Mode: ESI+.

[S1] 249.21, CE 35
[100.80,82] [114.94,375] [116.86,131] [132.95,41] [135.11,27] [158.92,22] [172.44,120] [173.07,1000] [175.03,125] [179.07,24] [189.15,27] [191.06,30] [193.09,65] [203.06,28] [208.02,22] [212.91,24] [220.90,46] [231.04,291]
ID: Ion formula probably C13H29O4+. The call may need more than this one scan. RT = 50.8 min

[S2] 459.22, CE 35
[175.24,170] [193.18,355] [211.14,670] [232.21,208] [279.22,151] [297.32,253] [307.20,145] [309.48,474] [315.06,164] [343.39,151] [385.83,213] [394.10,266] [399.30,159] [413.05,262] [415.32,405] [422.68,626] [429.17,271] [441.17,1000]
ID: Ion formula probably C20H36NaO10+. The call may need more than this one scan. RT = 50.9 min

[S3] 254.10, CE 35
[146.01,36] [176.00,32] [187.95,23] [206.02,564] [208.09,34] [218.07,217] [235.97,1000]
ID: Ion formula probably C12H16NO5+. The call may need more than this one scan. RT = 50.9 min

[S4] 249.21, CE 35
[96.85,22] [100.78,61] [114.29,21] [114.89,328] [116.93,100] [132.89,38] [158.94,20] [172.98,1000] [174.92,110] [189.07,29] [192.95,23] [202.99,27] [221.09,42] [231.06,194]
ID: Ion formula probably C13H29O4+. The call may need more than this one scan. RT = 51.0 min

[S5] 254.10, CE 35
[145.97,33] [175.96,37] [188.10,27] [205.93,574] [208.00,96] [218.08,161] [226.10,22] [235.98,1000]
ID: Ion formula probably C12H16NO5+. The call may need more than this one scan. RT = 51.0 min

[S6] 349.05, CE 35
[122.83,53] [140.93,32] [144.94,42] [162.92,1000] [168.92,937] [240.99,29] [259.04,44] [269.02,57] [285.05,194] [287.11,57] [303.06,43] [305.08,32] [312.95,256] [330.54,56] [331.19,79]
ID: Ion formula probably C10H14N4O8P+. The call may need more than this one scan. RT = 51.2 min

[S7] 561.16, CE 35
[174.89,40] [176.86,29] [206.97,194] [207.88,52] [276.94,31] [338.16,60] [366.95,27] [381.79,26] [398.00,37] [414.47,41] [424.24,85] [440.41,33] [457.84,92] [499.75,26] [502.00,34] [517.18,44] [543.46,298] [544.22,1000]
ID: Ion formula probably C25H30NaO13+. The call may need more than this one scan. RT = 51.3 min

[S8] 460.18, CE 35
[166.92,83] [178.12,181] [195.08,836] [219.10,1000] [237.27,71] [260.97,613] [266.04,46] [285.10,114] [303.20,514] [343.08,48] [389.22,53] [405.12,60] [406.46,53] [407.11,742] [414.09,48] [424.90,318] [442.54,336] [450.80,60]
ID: Ion formula probably C20H30NO11+. The call may need more than this one scan. RT = 51.5 min

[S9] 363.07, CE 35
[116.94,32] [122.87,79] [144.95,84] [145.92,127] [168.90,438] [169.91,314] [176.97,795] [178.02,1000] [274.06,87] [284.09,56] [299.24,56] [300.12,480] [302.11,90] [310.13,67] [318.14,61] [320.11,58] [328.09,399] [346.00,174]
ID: Ion formula probably C15H16NaO9+. The call may need more than this one scan. RT = 52.0 min

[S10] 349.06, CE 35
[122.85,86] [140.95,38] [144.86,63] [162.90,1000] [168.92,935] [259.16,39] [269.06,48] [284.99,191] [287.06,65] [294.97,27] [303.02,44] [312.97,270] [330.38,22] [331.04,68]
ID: Ion formula probably C10H14N4O8P+. The call may need more than this one scan. RT = 52.4 min

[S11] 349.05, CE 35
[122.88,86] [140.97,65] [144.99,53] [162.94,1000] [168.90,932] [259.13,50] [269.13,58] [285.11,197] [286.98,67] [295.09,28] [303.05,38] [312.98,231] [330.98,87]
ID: Ion formula probably C10H14N4O8P+. The call may need more than this one scan. RT = 52.4 min

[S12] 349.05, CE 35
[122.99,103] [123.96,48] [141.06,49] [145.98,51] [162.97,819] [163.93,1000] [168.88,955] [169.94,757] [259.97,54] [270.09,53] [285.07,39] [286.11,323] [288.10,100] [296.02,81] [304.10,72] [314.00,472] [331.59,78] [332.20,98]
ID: Ion formula probably C10H14N4O8P+. The call may need more than this one scan. RT = 52.4 min

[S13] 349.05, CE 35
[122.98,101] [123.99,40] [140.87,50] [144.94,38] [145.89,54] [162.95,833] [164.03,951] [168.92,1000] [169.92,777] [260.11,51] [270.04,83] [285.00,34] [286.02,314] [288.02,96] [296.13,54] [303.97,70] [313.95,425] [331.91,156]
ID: Ion formula probably C10H14N4O8P+. The call may need more than this one scan. RT = 52.6 min

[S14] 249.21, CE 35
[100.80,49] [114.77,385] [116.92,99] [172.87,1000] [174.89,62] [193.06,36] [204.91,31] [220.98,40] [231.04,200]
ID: Ion formula probably C13H29O4+. The call may need more than this one scan. RT = 52.8 min

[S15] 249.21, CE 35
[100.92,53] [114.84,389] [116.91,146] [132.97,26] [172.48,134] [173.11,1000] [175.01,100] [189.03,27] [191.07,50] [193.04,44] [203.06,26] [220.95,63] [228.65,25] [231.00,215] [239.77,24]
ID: Ion formula probably C13H29O4+. The call may need more than this one scan. RT = 52.9 min

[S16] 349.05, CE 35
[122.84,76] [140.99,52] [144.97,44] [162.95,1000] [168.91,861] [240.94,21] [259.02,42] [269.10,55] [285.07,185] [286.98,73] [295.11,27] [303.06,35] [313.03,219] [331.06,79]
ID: Ion formula probably C10H14N4O8P+. The call may need more than this one scan. RT = 52.9 min

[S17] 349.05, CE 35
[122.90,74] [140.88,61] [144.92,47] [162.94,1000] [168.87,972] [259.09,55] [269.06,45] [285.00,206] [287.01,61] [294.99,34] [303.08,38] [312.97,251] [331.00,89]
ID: Ion formula probably C10H14N4O8P+. The call may need more than this one scan. RT = 53.0 min

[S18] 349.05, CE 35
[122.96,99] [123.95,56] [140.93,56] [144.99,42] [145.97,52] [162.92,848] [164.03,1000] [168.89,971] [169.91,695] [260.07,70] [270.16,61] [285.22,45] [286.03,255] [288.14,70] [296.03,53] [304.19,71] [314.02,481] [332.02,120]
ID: Ion formula probably C10H14N4O8P+. The call may need more than this one scan. RT = 53.2 min

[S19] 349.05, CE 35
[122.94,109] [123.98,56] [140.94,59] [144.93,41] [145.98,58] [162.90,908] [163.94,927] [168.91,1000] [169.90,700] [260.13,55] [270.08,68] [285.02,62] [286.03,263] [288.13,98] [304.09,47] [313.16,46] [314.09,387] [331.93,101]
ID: Ion formula probably C10H14N4O8P+. The call may need more than this one scan. RT = 53.2 min

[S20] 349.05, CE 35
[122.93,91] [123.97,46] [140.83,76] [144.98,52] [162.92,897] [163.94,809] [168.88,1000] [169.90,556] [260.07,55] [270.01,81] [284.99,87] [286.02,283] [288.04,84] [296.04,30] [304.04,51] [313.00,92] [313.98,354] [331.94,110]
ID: Ion formula probably C10H14N4O8P+. The call may need more than this one scan. RT = 53.3 min

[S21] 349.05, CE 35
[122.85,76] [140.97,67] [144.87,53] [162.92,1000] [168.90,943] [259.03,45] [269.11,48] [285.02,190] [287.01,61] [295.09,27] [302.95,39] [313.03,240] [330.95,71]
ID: Ion formula probably C10H14N4O8P+. The call may need more than this one scan. RT = 53.3 min

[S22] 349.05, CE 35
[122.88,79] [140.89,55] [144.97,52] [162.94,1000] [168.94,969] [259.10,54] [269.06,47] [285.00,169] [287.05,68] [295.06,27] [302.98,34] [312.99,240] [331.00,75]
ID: Ion formula probably C10H14N4O8P+. The call may need more than this one scan. Estimated probability 0.53. RT = 53.4 min.
Candidates for C10H13N4O8P [M+H]+, with the chance of each: Inosine-5'-monophosphate, O=c1nc[nH]c2c1ncn2C1OC(COP(=O)(O)O)C(O)C1O, p=22%; inosine 3'-monophosphate, O=P(O)(O)OC1C(CO)OC(n2cnc3c(O)ncnc32)C1O, p=3%; other, p=75%

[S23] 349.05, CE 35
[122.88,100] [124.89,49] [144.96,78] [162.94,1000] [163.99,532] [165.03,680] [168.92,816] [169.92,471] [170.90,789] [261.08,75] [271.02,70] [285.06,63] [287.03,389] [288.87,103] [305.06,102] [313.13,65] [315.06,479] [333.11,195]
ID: Ion formula probably C10H14N4O8P+. The call may need more than this one scan. RT = 53.4 min

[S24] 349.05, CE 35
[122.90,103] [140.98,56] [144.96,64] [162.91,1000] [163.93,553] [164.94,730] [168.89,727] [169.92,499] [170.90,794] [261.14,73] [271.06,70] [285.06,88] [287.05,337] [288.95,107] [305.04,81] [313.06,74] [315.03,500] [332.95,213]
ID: Ion formula probably C10H14N4O8P+. The call may need more than this one scan. RT = 53.5 min

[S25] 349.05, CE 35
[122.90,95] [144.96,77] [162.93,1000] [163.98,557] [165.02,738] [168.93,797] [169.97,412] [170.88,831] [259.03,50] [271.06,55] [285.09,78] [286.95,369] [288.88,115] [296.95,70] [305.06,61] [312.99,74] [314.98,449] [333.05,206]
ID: Ion formula probably C10H14N4O8P+. The call may need more than this one scan. RT = 53.5 min

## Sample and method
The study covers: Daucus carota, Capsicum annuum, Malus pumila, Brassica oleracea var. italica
Mass spectrometer: LTQ-FT (Thermo Fisher Scientific)
Sample: tissue: root; isolate: KDRI2022_SE62_KP004; organism: Daucus carota
Dataset: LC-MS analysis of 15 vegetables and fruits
